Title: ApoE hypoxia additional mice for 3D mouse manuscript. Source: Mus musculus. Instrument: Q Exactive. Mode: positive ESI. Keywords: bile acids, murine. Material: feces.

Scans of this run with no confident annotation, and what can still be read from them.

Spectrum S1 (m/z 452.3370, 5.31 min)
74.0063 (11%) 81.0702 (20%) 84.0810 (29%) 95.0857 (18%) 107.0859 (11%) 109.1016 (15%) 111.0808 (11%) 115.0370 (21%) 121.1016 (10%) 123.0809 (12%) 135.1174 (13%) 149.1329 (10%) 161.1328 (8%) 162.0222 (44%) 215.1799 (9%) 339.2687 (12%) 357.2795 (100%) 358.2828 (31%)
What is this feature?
Best ion formula, uncertain: C26H46NO5+. Class: Steroids and steroid derivatives. Estimated probability 0.88.
Fragment ions: m/z 81.0702 C6H9+; m/z 95.0857 C7H11+; m/z 107.0859 C8H11+; m/z 109.1016 C8H13+; m/z 111.0808 C7H11O+; m/z 121.1016 C9H13+; m/z 123.0809 C8H11O+; m/z 135.1174 C10H15+; m/z 149.1329 C11H17+; m/z 161.1328 C12H17+; m/z 215.1799 C16H23+; m/z 339.2687 C24H35O+; m/z 357.2795 C24H37O2+ (loss of C2H9NO3)

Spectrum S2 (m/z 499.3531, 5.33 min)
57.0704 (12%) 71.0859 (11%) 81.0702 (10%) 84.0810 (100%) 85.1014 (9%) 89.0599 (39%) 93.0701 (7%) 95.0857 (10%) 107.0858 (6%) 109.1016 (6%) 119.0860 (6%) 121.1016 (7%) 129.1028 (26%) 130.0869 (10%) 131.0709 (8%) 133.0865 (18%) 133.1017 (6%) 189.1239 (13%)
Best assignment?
Best ion formula, uncertain: C30H47N2O4+. Estimated probability 0.51.
Fragment ions: m/z 57.0704 C4H9+; m/z 71.0859 C5H11+; m/z 81.0702 C6H9+; m/z 84.0810 C5H10N+; m/z 85.1014 C6H13+; m/z 93.0701 C7H9+; m/z 95.0857 C7H11+; m/z 107.0858 C8H11+; m/z 109.1016 C8H13+; m/z 119.0860 C9H11+; m/z 121.1016 C9H13+; m/z 129.1028 C6H13N2O+; m/z 130.0869 C6H12NO2+; m/z 131.0709 C6H11O3+; m/z 133.1017 C10H13+; m/z 189.1239 C8H17N2O3+

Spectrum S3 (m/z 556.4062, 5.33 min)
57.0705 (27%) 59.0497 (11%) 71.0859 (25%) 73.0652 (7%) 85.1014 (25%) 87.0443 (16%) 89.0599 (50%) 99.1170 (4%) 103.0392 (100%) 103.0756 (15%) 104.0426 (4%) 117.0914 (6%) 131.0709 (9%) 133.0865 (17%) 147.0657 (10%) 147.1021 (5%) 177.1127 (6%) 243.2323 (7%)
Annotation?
[M+NH4]+ of C27H54O10; probably CCCCCCCCCCCOCCOCCOCCOCCOCCOCCOCCOCC(=O)O or a near isomer. Class: Carboxylic acids and derivatives. Estimated probability 0.74.
Fragment ions: m/z 57.0705 C4H9+; m/z 59.0497 C3H7O+; m/z 71.0859 C5H11+; m/z 73.0652 C4H9O+; m/z 85.1014 C6H13+; m/z 87.0443 C4H7O2+; m/z 89.0599 C4H9O2+; m/z 99.1170 C7H15+; m/z 103.0392 C4H7O3+; m/z 103.0756 C5H11O2+; m/z 117.0914 C6H13O2+; m/z 131.0709 C6H11O3+; m/z 133.0865 C6H13O3+; m/z 147.0657 C6H11O4+; m/z 147.1021 C7H15O3+; m/z 177.1127 C8H17O4+; m/z 243.2323 C15H31O2+
Structure candidates for C27H54O10 [M+NH4]+, most likely first: CCCCCCCCCCCOCCOCCOCCOCCOCCOCCOCCOCC(=O)O (0.74); other (0.26)

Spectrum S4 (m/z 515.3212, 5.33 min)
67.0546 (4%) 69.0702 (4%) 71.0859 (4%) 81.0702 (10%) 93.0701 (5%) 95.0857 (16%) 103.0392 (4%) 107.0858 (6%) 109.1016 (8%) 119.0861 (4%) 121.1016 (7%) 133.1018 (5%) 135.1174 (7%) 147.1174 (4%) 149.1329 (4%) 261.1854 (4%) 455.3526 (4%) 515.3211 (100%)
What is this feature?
Fragments with one fitting formula: 149.1329 C11H17+, 147.1174 C11H15+, 135.1174 C10H15+, 133.1018 C10H13+, 121.1016 C9H13+, 119.0861 C9H11+, 109.1016 C8H13+, 107.0858 C8H11+, 103.0392 C4H7O3+, 95.0857 C7H11+, 93.0701 C7H9+, 81.0702 C6H9+, 71.0859 C5H11+, 69.0702 C5H9+, 67.0546 C5H7+. Tentative formulas, best first: C27H47O9+ (score 0.39, explains 88%). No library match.

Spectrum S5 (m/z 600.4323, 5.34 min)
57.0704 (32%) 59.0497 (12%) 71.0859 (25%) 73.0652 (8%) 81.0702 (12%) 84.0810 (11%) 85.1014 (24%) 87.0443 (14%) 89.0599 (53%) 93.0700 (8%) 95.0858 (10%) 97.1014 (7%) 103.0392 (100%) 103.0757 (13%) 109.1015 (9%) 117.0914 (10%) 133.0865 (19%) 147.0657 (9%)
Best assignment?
C29H62NO11+; most likely C29H58O11 as [M+NH4]+. No structure assigned. A better scan would help confirm this. Estimated probability 0.92.
Fragment ions: m/z 57.0704 C4H9+; m/z 59.0497 C3H7O+; m/z 71.0859 C5H11+; m/z 73.0652 C4H9O+; m/z 81.0702 C6H9+; m/z 85.1014 C6H13+; m/z 87.0443 C4H7O2+; m/z 89.0599 C4H9O2+; m/z 93.0700 C7H9+; m/z 95.0858 C7H11+; m/z 97.1014 C7H13+; m/z 103.0392 C4H7O3+; m/z 103.0757 C5H11O2+; m/z 109.1015 C8H13+; m/z 117.0914 C6H13O2+; m/z 133.0865 C6H13O3+; m/z 147.0657 C6H11O4+
Structure candidates for C29H58O11 [M+NH4]+, most likely first: CCCCCCCCCCCOCCOCCOCCOCCOCCOCCOCCOCCOCC(=O)O (in silico) (0.17); other (0.83)

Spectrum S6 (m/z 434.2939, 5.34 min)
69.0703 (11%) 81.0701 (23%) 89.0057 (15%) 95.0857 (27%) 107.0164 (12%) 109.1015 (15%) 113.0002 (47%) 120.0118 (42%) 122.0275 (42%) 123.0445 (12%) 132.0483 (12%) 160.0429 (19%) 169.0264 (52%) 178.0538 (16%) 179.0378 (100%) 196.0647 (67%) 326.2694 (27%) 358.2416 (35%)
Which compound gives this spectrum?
Tentatively CCCCCCCCCCCCCCCC(=O)NC(CSCC(O)CO)C(=O)O or a related isomer (C22H43NO5S, [M+H]+). Class: Carboxylic acids and derivatives. Estimated probability 0.55.
Fragment ions: m/z 69.0703 C5H9+; m/z 81.0701 C6H9+; m/z 89.0057 C3H5OS+; m/z 95.0857 C7H11+; m/z 107.0164 C3H7O2S+; m/z 109.1015 C8H13+; m/z 120.0118 C3H6NO2S+; m/z 122.0275 C3H8NO2S+; m/z 123.0445 C7H7O2+; m/z 132.0483 C5H10NOS+; m/z 160.0429 C6H10NO2S+; m/z 178.0538 C6H12NO3S+; m/z 179.0378 C6H11O4S+; m/z 196.0647 C6H14NO4S+; m/z 326.2694 C19H36NO3+; m/z 358.2416 C19H36NO3S+ (loss of C3H8O2)
Structure candidates for C22H43NO5S [M+H]+, most likely first: CCCCCCCCCCCCCCCC(=O)NC(CSCC(O)CO)C(=O)O (0.55); CCCCCCCCCCCCCCCC(=O)NC(CSC(CO)CO)C(=O)O (0.07); other (0.38)

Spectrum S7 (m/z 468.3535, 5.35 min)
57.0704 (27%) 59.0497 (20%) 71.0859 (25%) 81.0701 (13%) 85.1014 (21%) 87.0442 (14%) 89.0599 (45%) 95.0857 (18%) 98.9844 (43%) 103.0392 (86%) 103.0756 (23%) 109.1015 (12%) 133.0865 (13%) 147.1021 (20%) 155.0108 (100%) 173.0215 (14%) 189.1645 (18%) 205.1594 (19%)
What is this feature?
Fragments with one fitting formula: 147.1021 C7H15O3+, 133.0865 C6H13O3+, 109.1015 C8H13+, 103.0756 C5H11O2+, 103.0392 C4H7O3+, 95.0857 C7H11+, 89.0599 C4H9O2+, 87.0442 C4H7O2+, 85.1014 C6H13+, 81.0701 C6H9+, 71.0859 C5H11+, 59.0497 C3H7O+, 57.0704 C4H9+. Commonly read as 89.0599 (polyethylene glycol unit), though other structures fit. No formula scored well. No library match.

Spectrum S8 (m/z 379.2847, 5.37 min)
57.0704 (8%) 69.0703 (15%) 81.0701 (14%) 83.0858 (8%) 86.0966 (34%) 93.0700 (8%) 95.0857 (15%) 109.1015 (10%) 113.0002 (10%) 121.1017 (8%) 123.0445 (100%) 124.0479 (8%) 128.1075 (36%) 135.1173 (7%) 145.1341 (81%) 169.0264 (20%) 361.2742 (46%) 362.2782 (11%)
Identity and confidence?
Neutral losses: H2O to 361.2742. Fragments with one fitting formula: 145.1341 C7H17N2O+, 135.1173 C10H15+, 128.1075 C7H14NO+, 123.0445 C7H7O2+, 121.1017 C9H13+, 109.1015 C8H13+, 95.0857 C7H11+, 93.0700 C7H9+, 86.0966 C5H12N+, 83.0858 C6H11+, 81.0701 C6H9+, 69.0703 C5H9+, 57.0704 C4H9+. Commonly read as 86.0966 (leucine or isoleucine immonium), though other structures fit. No formula scored well. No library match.

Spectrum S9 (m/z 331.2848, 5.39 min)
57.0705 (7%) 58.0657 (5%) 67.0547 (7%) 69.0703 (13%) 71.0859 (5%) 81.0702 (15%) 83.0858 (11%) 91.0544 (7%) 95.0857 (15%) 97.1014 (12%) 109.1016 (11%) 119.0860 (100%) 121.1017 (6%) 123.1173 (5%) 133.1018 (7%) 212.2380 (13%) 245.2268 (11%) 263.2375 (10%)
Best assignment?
Tentatively methyl 10,18-dihydroxyoctadecanoate, COC(=O)CCCCCCCCC(O)CCCCCCCCO or a related isomer (C19H38O4, [M+H]+). Class: Fatty Acyls. Estimated probability 0.50.
Fragment ions: m/z 57.0705 C4H9+; m/z 67.0547 C5H7+; m/z 69.0703 C5H9+; m/z 71.0859 C5H11+; m/z 81.0702 C6H9+; m/z 83.0858 C6H11+; m/z 91.0544 C7H7+; m/z 95.0857 C7H11+; m/z 97.1014 C7H13+; m/z 109.1016 C8H13+; m/z 119.0860 C9H11+; m/z 121.1017 C9H13+; m/z 123.1173 C9H15+; m/z 133.1018 C10H13+; m/z 245.2268 C18H29+ (loss of CH10O4); m/z 263.2375 C18H31O+ (loss of CH8O3)
Structure candidates for C19H38O4 [M+H]+, most likely first: methyl 9,18-dihydroxyoctadecanoate, COC(=O)CCCCCCCC(O)CCCCCCCCCO (0.18); methyl 10,18-dihydroxyoctadecanoate, COC(=O)CCCCCCCCC(O)CCCCCCCCO (0.16); methyl 9,10-dihydroxyoctadecanoate, CCCCCCCCC(O)C(O)CCCCCCCC(=O)OC (0.04); other (0.62)

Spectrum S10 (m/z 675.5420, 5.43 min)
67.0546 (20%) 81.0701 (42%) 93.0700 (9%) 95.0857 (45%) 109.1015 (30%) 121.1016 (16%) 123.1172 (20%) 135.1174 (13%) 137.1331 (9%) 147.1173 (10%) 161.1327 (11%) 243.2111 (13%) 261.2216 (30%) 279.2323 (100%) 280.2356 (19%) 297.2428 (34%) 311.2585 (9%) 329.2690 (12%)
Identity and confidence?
Tentative formulas, best first: C38H75O9+ (score 0.86, explains 95%). The first would be C38H74O9 as [M+H]+. Under C38H75O9+: main product ions: 329.2690 C19H37O4+, 311.2585 C19H35O3+, 297.2428 C18H33O3+, 279.2323 C18H31O2+, 261.2216 C18H29O+, 243.2111 C18H27+, 161.1327 C12H17+, 147.1173 C11H15+, 137.1331 C10H17+, 135.1174 C10H15+, 123.1172 C9H15+, 121.1016 C9H13+, 109.1015 C8H13+, 95.0857 C7H11+, 93.0700 C7H9+, 81.0701 C6H9+, 67.0546 C5H7+. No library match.

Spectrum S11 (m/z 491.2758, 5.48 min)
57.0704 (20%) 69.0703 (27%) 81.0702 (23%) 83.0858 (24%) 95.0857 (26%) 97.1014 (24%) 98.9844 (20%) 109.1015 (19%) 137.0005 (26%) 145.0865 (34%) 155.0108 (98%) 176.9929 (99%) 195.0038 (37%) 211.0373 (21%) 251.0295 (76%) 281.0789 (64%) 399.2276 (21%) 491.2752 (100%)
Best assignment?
Probably LPG O-16:1, C22H45O8P, as [M+Na]+. This ion alone may not settle the call. Estimated probability 0.73.
Fragment ions: m/z 57.0704 C4H9+; m/z 69.0703 C5H9+; m/z 81.0702 C6H9+; m/z 83.0858 C6H11+; m/z 95.0857 C7H11+; m/z 97.1014 C7H13+; m/z 109.1015 C8H13+; m/z 145.0865 C7H13O3+; m/z 176.9929 C3H7NaO5P+; m/z 195.0038 C3H9NaO6P+; m/z 251.0295 C6H13NaO7P+; m/z 281.0789 C10H18O7P+; m/z 399.2276 C19H37NaO5P+ (loss of C3H8O3); m/z 491.2752 C22H45NaO8P+ (precursor)

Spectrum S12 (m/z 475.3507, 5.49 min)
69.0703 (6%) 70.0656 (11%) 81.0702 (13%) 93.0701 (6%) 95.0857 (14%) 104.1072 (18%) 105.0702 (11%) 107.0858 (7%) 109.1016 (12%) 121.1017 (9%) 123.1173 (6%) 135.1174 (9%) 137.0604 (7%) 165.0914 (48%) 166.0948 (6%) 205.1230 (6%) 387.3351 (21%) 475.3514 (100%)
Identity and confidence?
Fragments with one fitting formula: 137.0604 C8H9O2+, 135.1174 C10H15+, 123.1173 C9H15+, 121.1017 C9H13+, 109.1016 C8H13+, 107.0858 C8H11+, 105.0702 C8H9+, 104.1072 C5H14NO+, 95.0857 C7H11+, 93.0701 C7H9+, 81.0702 C6H9+, 70.0656 C4H8N+, 69.0703 C5H9+. Commonly read as 104.1072 (choline), 70.0656 (proline immonium), though other structures fit. Tentative formulas, best first: C23H47N4O6+ (score 0.10, explains 100%). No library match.

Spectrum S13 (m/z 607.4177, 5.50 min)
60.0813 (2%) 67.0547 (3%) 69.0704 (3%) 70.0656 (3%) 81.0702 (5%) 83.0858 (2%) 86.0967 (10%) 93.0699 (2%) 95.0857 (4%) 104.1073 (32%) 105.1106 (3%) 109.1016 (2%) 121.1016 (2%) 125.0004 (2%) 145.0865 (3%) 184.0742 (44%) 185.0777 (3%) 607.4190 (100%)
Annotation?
Fragments with one fitting formula: 145.0865 C7H13O3+, 109.1016 C8H13+, 104.1073 C5H14NO+, 95.0857 C7H11+, 86.0967 C5H12N+, 83.0858 C6H11+, 81.0702 C6H9+, 70.0656 C4H8N+, 69.0704 C5H9+, 67.0547 C5H7+. Commonly read as 104.1073 (choline), though other structures fit. No formula scored well. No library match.

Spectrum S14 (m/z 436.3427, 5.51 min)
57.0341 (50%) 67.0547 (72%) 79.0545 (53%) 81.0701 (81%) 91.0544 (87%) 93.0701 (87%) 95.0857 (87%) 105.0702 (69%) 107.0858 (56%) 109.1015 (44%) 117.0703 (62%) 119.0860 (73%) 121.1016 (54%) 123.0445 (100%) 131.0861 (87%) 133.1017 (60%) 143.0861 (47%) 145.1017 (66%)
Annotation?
Tentatively the lipid MG 23:5 (C26H42O4, [M+NH4]+). Estimated probability 0.64.
Fragment ions: m/z 57.0341 C3H5O+; m/z 67.0547 C5H7+; m/z 79.0545 C6H7+; m/z 81.0701 C6H9+; m/z 91.0544 C7H7+; m/z 93.0701 C7H9+; m/z 95.0857 C7H11+; m/z 105.0702 C8H9+; m/z 107.0858 C8H11+; m/z 109.1015 C8H13+; m/z 117.0703 C9H9+; m/z 119.0860 C9H11+; m/z 121.1016 C9H13+; m/z 123.0445 C7H7O2+; m/z 131.0861 C10H11+; m/z 133.1017 C10H13+; m/z 143.0861 C11H11+; m/z 145.1017 C11H13+

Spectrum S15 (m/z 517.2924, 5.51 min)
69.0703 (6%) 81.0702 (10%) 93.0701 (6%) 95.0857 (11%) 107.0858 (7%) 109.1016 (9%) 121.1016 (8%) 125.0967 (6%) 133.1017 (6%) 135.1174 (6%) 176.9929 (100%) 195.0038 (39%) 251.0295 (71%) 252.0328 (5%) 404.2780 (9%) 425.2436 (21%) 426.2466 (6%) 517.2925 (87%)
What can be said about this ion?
Tentatively the lipid LPG O-18:2 (C24H47O8P, [M+Na]+). Estimated probability 0.62.
Fragment ions: m/z 69.0703 C5H9+; m/z 81.0702 C6H9+; m/z 93.0701 C7H9+; m/z 95.0857 C7H11+; m/z 107.0858 C8H11+; m/z 109.1016 C8H13+; m/z 121.1016 C9H13+; m/z 125.0967 C8H13O+; m/z 133.1017 C10H13+; m/z 135.1174 C10H15+; m/z 176.9929 C3H7NaO5P+; m/z 195.0038 C3H9NaO6P+; m/z 251.0295 C6H13NaO7P+; m/z 425.2436 C21H39NaO5P+ (loss of C3H8O3); m/z 517.2925 C24H47NaO8P+ (precursor)
